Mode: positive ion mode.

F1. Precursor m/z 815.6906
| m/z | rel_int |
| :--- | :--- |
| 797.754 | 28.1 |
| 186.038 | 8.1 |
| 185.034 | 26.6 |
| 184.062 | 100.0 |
Tentative composition C47H94N2O6P+. The selected precursor is its M+2 isotope peak. tR 23.4 min.

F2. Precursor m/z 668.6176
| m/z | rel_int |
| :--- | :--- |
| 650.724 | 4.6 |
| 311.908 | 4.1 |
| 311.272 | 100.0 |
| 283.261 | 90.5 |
Tentative composition C41H82NO5+. A better scan would help confirm this. tR 23.8 min.

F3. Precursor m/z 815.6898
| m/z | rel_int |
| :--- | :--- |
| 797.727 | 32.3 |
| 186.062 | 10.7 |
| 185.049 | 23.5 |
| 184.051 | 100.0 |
A weak lead: SM 42:2;O2, C47H93N2O6P, [M+H]+. The selected precursor is its M+2 isotope peak. Estimated probability 0.53. tR 23.3 min.

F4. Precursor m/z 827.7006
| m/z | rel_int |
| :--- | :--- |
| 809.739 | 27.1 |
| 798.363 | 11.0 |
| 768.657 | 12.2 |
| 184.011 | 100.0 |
Tentative composition C48H96N2O6P+. A better scan would help confirm this. tR 23.6 min.

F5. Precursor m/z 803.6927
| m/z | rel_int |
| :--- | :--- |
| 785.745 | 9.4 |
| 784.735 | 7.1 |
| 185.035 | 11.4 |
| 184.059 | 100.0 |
Tentative composition C46H94N2O6P+. The selected precursor is its M+2 isotope peak. tR 24.0 min.

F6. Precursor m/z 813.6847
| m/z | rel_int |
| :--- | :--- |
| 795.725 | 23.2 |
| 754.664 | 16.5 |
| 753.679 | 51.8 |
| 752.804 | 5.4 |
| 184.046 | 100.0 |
Tentative composition C47H94N2O6P+. A better scan would help confirm this. tR 23.7 min.

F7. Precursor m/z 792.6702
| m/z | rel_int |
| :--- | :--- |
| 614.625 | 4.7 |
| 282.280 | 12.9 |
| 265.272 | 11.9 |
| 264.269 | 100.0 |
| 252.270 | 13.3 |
Probably HexCer 42:2;O2, C48H91NO8, as [M+H-H2O]+. Estimated probability 0.81. tR 23.5 min.
Peaks: 252.270 C17H34N+ | 264.269 C18H34N+ | 282.280 C18H36NO+ | 614.625 C42H80NO+

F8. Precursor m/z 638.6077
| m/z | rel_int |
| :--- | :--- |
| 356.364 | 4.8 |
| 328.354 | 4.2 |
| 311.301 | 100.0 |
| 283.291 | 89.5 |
Tentative composition C40H80NO4+. A better scan would help confirm this. Some main peaks are unassigned, so the spectrum may be mixed. tR 23.9 min.

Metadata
Organism: Homo sapiens
MS platform: LTQ Velos ETD
Run details: clinical group: undiagnosed disease network participant (proband or relative); method: LC-MS/MS lipidomics positive mode; material: blood plasma
Title: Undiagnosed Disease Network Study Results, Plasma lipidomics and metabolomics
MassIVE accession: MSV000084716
